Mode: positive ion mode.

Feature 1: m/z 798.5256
57.0707   18 [C4H9+]
67.0549   19 [C5H7+]
71.0861   18 [C5H11+]
79.0548   11 [C6H7+]
81.0704   22 [C6H9+]
85.1015   11 [C6H13+]
91.0547   22 [C7H7+]
93.0703   11 [C7H9+]
95.0859   29 [C7H11+]
102.0552   76 [C4H8NO2+]
105.0701   11 [C8H9+]
109.1013   10 [C8H13+]
119.0854   12 [C9H11+]
184.0730   16
217.0174   31
313.2732   39
599.5023   100 [C37H68NaO4+]
600.5054   15
Call: Best ion formula, uncertain: C41H78NNaO10P+. Another ion of the same compound would help confirm this. It comes off at 12.0 min.

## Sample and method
Source: Homo sapiens
Acquired on: Q-Exactive MS
Study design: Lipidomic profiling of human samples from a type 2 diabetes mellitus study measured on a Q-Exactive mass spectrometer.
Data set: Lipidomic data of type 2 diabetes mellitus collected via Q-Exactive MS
